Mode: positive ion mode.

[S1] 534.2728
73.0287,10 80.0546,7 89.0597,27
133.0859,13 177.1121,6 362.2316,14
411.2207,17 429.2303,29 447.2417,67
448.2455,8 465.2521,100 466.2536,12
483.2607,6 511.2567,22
Fragments with one fitting formula: 133.0859 C6H13O3+, 89.0597 C4H9O2+, 73.0287 C3H5O2+. Commonly read as 89.0597 (polyethylene glycol unit), though other structures fit. Tentative formulas, best first: C25H44NO9S+ (score 0.44, explains 84%). Retention 272 s.

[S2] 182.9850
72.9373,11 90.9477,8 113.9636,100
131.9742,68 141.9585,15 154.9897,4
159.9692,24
Reads as inorganic or metal-containing ion. Retention 273 s.

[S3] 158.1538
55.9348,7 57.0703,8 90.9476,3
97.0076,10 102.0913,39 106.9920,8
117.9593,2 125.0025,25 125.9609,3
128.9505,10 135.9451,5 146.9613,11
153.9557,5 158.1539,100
Ion C9H20NO+, likely [M+H]+ of C9H19NO; structure open. Retention 273 s.

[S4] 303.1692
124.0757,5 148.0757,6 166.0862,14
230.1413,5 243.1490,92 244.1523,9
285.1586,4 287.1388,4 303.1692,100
[M+H]+ of C17H22N2O3; a weak lead is CCC1=C(C)C(=O)NC1=Cc1[nH]c(C)c(CCC(=O)O)c1C or something close to it. Likely class: Tetrapyrroles and derivatives. Retention 274 s.
Peak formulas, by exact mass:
  m/z 124.0757 C7H10NO+ (C10H13NO2 lost)
  m/z 148.0757 C9H10NO+ (C8H13NO2 lost)
  m/z 166.0862 C9H12NO2+ (C8H11NO lost)
  m/z 243.1490 C15H19N2O+ (C2H4O2 lost)
  m/z 285.1586 C17H21N2O2+ (H2O lost)
  m/z 287.1388 C16H19N2O3+ (CH4 lost)
  m/z 303.1692 C17H23N2O3+ (precursor)
Candidates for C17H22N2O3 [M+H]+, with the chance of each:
  CCC1=C(C)C(=O)NC1=Cc1[nH]c(C)c(CCC(=O)O)c1C (0.20)
  CCC1=C(CC)C(=Cc2[nH]cc(CCC(=O)O)c2C)NC1=O (0.04)
  CCC1=C(C)C(=O)NC1=Cc1cc(C)c(CCCC(=O)O)[nH]1 (0.03)
  other (0.73)

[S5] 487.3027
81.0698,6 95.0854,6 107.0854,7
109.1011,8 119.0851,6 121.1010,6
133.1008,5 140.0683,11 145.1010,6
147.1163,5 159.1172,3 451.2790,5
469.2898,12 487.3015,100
Best ion formula, uncertain: C27H44NaO6+. Retention 275 s.
Peak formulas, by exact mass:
  m/z 81.0698 C6H9+
  m/z 95.0854 C7H11+
  m/z 107.0854 C8H11+
  m/z 109.1011 C8H13+
  m/z 119.0851 C9H11+
  m/z 121.1010 C9H13+
  m/z 133.1008 C10H13+
  m/z 145.1010 C11H13+
  m/z 147.1163 C11H15+
  m/z 159.1172 C12H15+
  m/z 487.3015 C27H44NaO6+ (precursor)
Candidates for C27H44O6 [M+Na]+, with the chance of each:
  Ecdysone, CC(C(O)CCC(C)(C)O)C1CCC2(O)C3=CC(=O)C4CC(O)C(O)CC4(C)C3CCC12C (0.10)
  Ponasterone A, CC(C)CCC(O)C(C)(O)C1CCC2(O)C3=CC(=O)C4CC(O)C(O)CC4(C)C3CCC12C (0.03)
  other (0.87)

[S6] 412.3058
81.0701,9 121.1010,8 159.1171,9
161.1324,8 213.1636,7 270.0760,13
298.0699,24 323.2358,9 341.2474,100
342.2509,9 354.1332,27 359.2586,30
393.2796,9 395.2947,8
Tentatively Norcholic acid, CC(CC(=O)O)C1CCC2C3C(O)CC4CC(O)CCC4(C)C3CC(O)C12C (C23H38O5, [M+NH4]+). Likely class: Steroids and steroid derivatives. Retention 275 s.
Peak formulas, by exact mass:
  m/z 81.0701 C6H9+
  m/z 121.1010 C9H13+
  m/z 159.1171 C12H15+
  m/z 161.1324 C12H17+
  m/z 213.1636 C16H21+ (C7H21NO5 lost)
  m/z 323.2358 C23H31O+ (H11NO4 lost)
  m/z 341.2474 C23H33O2+ (H9NO3 lost)
  m/z 359.2586 C23H35O3+ (2 H2O + NH3 lost)
Candidates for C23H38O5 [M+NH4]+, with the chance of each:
  Norcholic acid, CC(CC(=O)O)C1CCC2C3C(O)CC4CC(O)CCC4(C)C3CC(O)C12C (0.51)
  CC(CCC(=O)O)C1CCC2C1C(O)CC1C2C(O)CC2CC(O)CCC21C (0.08)
  CC(CCC(=O)O)C1CCC2C3C(O)CC4CC(O)CCC4C3CC(O)C12C (0.05)
  Noravicholic acid, CC(CC(=O)O)C1C(O)CC2C3C(O)CC4CC(O)CCC4(C)C3CCC21C (0.04)
  CC(CCC(=O)O)C1C(O)CC2C1CCC1C2C(O)CC2CC(O)CCC21C (0.04)
  other (0.28)

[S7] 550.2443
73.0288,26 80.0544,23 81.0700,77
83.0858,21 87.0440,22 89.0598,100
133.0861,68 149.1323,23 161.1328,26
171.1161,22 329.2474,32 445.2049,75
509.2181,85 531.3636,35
Fragments with one fitting formula: 171.1161 C13H15+, 161.1328 C12H17+, 149.1323 C11H17+, 133.0861 C6H13O3+, 89.0598 C4H9O2+, 87.0440 C4H7O2+, 83.0858 C6H11+, 81.0700 C6H9+, 73.0288 C3H5O2+. Commonly read as 133.0861 (polyethylene glycol unit), 89.0598 (polyethylene glycol unit), though other structures fit. Tentative formulas, best first: C28H40NO8S+ (score 0.09, explains 91%). Retention 276 s.

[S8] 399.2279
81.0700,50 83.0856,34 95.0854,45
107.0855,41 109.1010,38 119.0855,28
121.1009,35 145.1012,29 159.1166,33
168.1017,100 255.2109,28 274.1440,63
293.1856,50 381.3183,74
Ion C23H31N2O4+, likely [M+H]+ of C23H30N2O4; structure open. A better scan would help confirm this. Retention 276 s.
Peak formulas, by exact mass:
  m/z 81.0700 C6H9+
  m/z 83.0856 C6H11+
  m/z 95.0854 C7H11+
  m/z 107.0855 C8H11+
  m/z 109.1010 C8H13+
  m/z 119.0855 C9H11+
  m/z 121.1009 C9H13+
  m/z 145.1012 C11H13+
  m/z 159.1166 C12H15+
  m/z 168.1017 C9H14NO2+
  m/z 255.2109 C19H27+ (C4H4N2O4 lost)
  m/z 274.1440 C16H20NO3+ (C7H11NO lost)
  m/z 293.1856 C16H25N2O3+ (C7H6O lost)

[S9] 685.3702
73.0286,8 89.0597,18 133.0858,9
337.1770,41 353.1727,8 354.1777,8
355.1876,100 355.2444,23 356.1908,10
Fragments with one fitting formula: 89.0597 C4H9O2+, 73.0286 C3H5O2+. Commonly read as 89.0597 (polyethylene glycol unit), though other structures fit. Retention 276 s.

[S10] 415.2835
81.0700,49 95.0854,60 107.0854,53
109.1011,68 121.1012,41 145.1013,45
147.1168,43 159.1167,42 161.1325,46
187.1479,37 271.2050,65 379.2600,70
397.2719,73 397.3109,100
Ion formula C24H40NaO4+; adduct and structure open. Likely class: Steroids and steroid derivatives. Retention 278 s.
Peak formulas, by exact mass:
  m/z 81.0700 C6H9+
  m/z 95.0854 C7H11+
  m/z 107.0854 C8H11+
  m/z 109.1011 C8H13+
  m/z 121.1012 C9H13+
  m/z 145.1013 C11H13+
  m/z 147.1168 C11H15+
  m/z 159.1167 C12H15+
  m/z 161.1325 C12H17+
  m/z 187.1479 C14H19+
  m/z 271.2050 C19H27O+ (C5H13NaO3 lost)
  m/z 397.2719 C24H38NaO3+ (H2O lost)

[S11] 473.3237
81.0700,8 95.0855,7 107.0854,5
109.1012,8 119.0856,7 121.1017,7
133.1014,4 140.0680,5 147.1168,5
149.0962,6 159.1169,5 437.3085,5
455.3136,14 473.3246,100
Best ion formula, uncertain: C29H45O5+. A better scan would help confirm this. Retention 279 s.
Peak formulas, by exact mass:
  m/z 81.0700 C6H9+
  m/z 95.0855 C7H11+
  m/z 107.0854 C8H11+
  m/z 109.1012 C8H13+
  m/z 119.0856 C9H11+
  m/z 121.1017 C9H13+
  m/z 133.1014 C10H13+
  m/z 147.1168 C11H15+
  m/z 149.0962 C10H13O+
  m/z 159.1169 C12H15+
  m/z 455.3136 C29H43O4+ (H2O lost)
  m/z 473.3246 C29H45O5+ (precursor)
Candidates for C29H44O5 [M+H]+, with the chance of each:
  Camphoratin B, C=C(CCC(C)C1CCC2C3=C(C(=O)CC21C)C1(C)CCC(O)C(C)C1CC3O)C(C)C(=O)O (0.18)
  other (0.82)

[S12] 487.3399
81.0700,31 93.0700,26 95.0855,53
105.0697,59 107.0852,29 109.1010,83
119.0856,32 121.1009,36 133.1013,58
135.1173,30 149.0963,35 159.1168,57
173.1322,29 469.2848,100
Best ion formula, uncertain: C30H47O5+. Retention 281 s.
Peak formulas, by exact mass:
  m/z 81.0700 C6H9+
  m/z 93.0700 C7H9+
  m/z 95.0855 C7H11+
  m/z 105.0697 C8H9+
  m/z 107.0852 C8H11+
  m/z 109.1010 C8H13+
  m/z 119.0856 C9H11+
  m/z 121.1009 C9H13+
  m/z 133.1013 C10H13+
  m/z 135.1173 C10H15+
  m/z 149.0963 C10H13O+
  m/z 159.1168 C12H15+
  m/z 173.1322 C13H17+
Candidates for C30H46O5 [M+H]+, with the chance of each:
  11-Anhydro-16-oxoalisol A, CC(CC(O)C(O)C(C)(C)O)C1=C2C=CC3C4(C)CCC(=O)C(C)(C)C4CCC3(C)C2(C)CC1=O (0.06)
  Cimigenol-3-one, CC1CC2OC3(OC2C(C)(C)O)C1C1(C)CCC24CC25CCC(=O)C(C)(C)C5CCC4C1(C)C3O (0.05)
  other (0.89)

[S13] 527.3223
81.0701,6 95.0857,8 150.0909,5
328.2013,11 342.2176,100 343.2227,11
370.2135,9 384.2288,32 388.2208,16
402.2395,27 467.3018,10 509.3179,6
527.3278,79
Fragments with one fitting formula: 95.0857 C7H11+, 81.0701 C6H9+. Retention 282 s.

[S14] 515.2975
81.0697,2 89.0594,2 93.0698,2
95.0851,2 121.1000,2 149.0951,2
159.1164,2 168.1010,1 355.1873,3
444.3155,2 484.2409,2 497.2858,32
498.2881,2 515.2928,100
Precursor loses H2O to 497.2858. Fragments with one fitting formula: 159.1164 C12H15+, 95.0851 C7H11+, 93.0698 C7H9+. Tentative formulas, best first: C25H43N2O9+ (score 0.11, explains 69%). Retention 282 s.

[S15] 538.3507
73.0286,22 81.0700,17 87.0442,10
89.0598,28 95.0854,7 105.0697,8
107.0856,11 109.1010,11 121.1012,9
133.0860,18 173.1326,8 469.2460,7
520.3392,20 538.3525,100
Precursor loses H2O to 520.3392. Tentative formulas, best first: C26H53NO8P+ (score 0.85, explains 92%). If right, neutral C26H52NO8P, [M+H]+. Under C26H53NO8P+: fragments: 520.3392 C26H51NO7P+, 173.1326 C13H17+, 133.0860 C6H13O3+, 121.1012 C9H13+, 109.1010 C8H13+, 107.0856 C8H11+, 105.0697 C8H9+, 95.0854 C7H11+, 89.0598 C4H9O2+, 87.0442 C4H7O2+, 81.0700 C6H9+, 73.0286 C3H5O2+. Retention 283 s.

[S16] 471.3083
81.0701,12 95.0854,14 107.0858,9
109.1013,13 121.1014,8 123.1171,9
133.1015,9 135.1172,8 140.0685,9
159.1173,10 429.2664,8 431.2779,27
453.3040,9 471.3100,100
Best ion formula, uncertain: C27H44NaO5+. Retention 284 s.
Peak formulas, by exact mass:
  m/z 81.0701 C6H9+
  m/z 95.0854 C7H11+
  m/z 107.0858 C8H11+
  m/z 109.1013 C8H13+
  m/z 121.1014 C9H13+
  m/z 123.1171 C9H15+
  m/z 133.1015 C10H13+
  m/z 135.1172 C10H15+
  m/z 159.1173 C12H15+
  m/z 471.3100 C27H44NaO5+ (precursor)
Candidates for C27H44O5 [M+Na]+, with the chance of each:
  C=CCC1C(O)C2C(CC(O)C3(C)C(C(C)CCC(=O)O)CCC23)C2(C)CCC(O)CC12 (0.10)
  C=CCOC(=O)CCC(C)C1CCC2C3C(O)CC4CC(O)CCC4(C)C3CC(O)C12C (0.03)
  other (0.87)

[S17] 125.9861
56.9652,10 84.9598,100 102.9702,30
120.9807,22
Reads as calcium adduct ion (CaC3H4NO2+). Retention 284 s.

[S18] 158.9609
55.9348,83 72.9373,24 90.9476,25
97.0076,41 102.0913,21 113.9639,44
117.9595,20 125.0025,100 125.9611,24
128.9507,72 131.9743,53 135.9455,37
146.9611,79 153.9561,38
Reads as inorganic or metal-containing ion. Retention 284 s.

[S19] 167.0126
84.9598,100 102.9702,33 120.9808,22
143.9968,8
Reads as inorganic or metal-containing ion. Retention 285 s.

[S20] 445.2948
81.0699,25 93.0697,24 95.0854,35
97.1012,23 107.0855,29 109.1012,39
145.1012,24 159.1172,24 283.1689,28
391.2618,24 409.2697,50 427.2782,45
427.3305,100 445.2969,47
Ion formula C27H41O5+; adduct and structure open. Retention 286 s.
Peak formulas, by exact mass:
  m/z 81.0699 C6H9+
  m/z 93.0697 C7H9+
  m/z 95.0854 C7H11+
  m/z 97.1012 C7H13+
  m/z 107.0855 C8H11+
  m/z 109.1012 C8H13+
  m/z 145.1012 C11H13+
  m/z 159.1172 C12H15+
  m/z 283.1689 C19H23O2+ (C8H18O3 lost)
  m/z 391.2618 C27H35O2+ (3 H2O lost)
  m/z 445.2969 C27H41O5+ (precursor)

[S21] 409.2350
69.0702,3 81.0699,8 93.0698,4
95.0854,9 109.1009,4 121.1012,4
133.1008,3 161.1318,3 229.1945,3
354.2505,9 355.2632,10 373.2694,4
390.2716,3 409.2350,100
Best ion formula, uncertain: C24H34NaO4+. Retention 287 s.
Peak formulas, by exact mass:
  m/z 69.0702 C5H9+
  m/z 81.0699 C6H9+
  m/z 93.0698 C7H9+
  m/z 95.0854 C7H11+
  m/z 109.1009 C8H13+
  m/z 121.1012 C9H13+
  m/z 133.1008 C10H13+
  m/z 161.1318 C12H17+
  m/z 229.1945 C17H25+ (C7H9NaO4 lost)
  m/z 409.2350 C24H34NaO4+ (precursor)

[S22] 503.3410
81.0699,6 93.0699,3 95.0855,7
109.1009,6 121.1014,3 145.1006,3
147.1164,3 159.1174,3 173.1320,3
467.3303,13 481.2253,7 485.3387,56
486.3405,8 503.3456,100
Fragments with one fitting formula: 173.1320 C13H17+, 159.1174 C12H15+, 147.1164 C11H15+, 109.1009 C8H13+, 95.0855 C7H11+, 93.0699 C7H9+, 81.0699 C6H9+. Retention 287 s.

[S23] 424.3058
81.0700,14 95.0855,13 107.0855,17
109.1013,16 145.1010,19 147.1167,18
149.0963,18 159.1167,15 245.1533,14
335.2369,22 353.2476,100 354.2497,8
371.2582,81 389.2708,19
Likely CC(CCC(=O)O)C1CCC2C3C(=O)C(O)C4CC(O)CCC4(C)C3CCC12C or a close isomer (C24H38O5, [M+NH4]+). Likely class: Steroids and steroid derivatives. Retention 288 s.
Peak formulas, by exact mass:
  m/z 81.0700 C6H9+
  m/z 95.0855 C7H11+
  m/z 107.0855 C8H11+
  m/z 109.1013 C8H13+
  m/z 145.1010 C11H13+
  m/z 147.1167 C11H15+
  m/z 149.0963 C10H13O+
  m/z 159.1167 C12H15+
  m/z 335.2369 C24H31O+ (H11NO4 lost)
  m/z 353.2476 C24H33O2+ (H9NO3 lost)
  m/z 371.2582 C24H35O3+ (2 H2O + NH3 lost)
Candidates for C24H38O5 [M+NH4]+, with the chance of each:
  CC(CCC(=O)O)C1CCC2C3C(=O)C(O)C4CC(O)CCC4(C)C3CCC12C (0.14)
  other (0.86)

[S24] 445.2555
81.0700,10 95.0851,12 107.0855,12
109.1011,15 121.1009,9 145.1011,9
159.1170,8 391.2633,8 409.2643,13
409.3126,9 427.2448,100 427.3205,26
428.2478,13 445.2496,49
Ion C24H38NaO6+, likely [M+Na]+ of C24H38O6; structure open. Retention 290 s.
Peak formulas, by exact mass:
  m/z 81.0700 C6H9+
  m/z 95.0851 C7H11+
  m/z 107.0855 C8H11+
  m/z 109.1011 C8H13+
  m/z 121.1009 C9H13+
  m/z 145.1011 C11H13+
  m/z 159.1170 C12H15+
  m/z 427.2448 C24H36NaO5+ (H2O lost)

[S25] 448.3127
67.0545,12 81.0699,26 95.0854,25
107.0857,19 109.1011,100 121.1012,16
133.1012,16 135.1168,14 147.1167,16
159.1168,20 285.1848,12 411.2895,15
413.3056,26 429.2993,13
Ion formula C27H43O5+; adduct and structure open. What was isolated is the M+1 isotope of that ion. Retention 293 s.

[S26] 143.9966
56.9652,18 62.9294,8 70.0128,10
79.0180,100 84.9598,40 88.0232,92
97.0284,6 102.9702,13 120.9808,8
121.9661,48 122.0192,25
Fragments with one fitting formula: 97.0284 C5H5O2+, 79.0180 C5H3O+. Retention 293 s.

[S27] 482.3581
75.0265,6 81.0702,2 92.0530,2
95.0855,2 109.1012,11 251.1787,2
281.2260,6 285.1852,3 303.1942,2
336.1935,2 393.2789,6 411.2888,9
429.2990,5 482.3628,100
Fragments with one fitting formula: 109.1012 C8H13+, 95.0855 C7H11+, 81.0702 C6H9+. Retention 294 s.

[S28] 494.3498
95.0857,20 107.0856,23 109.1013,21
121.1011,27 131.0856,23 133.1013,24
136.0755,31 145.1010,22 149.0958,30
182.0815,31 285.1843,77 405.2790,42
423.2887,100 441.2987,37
Best ion formula, uncertain: C28H48NO6+. Retention 295 s.
Peak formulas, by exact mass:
  m/z 95.0857 C7H11+
  m/z 107.0856 C8H11+
  m/z 109.1013 C8H13+
  m/z 121.1011 C9H13+
  m/z 131.0856 C10H11+
  m/z 133.1013 C10H13+
  m/z 145.1010 C11H13+
  m/z 149.0958 C10H13O+
  m/z 182.0815 C9H12NO3+
  m/z 405.2790 C28H37O2+ (H11NO4 lost)
  m/z 423.2887 C28H39O3+ (H9NO3 lost)
  m/z 441.2987 C28H41O4+ (2 H2O + NH3 lost)

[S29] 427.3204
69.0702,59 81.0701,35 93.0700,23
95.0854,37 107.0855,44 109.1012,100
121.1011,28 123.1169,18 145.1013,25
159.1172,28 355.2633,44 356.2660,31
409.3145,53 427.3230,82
Best ion formula, uncertain: C28H43O3+. Retention 297 s.
Peak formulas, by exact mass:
  m/z 69.0702 C5H9+
  m/z 81.0701 C6H9+
  m/z 93.0700 C7H9+
  m/z 95.0854 C7H11+
  m/z 107.0855 C8H11+
  m/z 109.1012 C8H13+
  m/z 121.1011 C9H13+
  m/z 123.1169 C9H15+
  m/z 145.1013 C11H13+
  m/z 159.1172 C12H15+
  m/z 355.2633 C24H35O2+ (C4H8O lost)
  m/z 427.3230 C28H43O3+ (precursor)

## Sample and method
Species: Rattus norvegicus
MS platform: maXis
Sample metadata: method: C18 reverse-phase LC-MS/MS, positive polarity; material: feces
Project: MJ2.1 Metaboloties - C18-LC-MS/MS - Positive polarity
Keywords: MJ2.1 metabolites
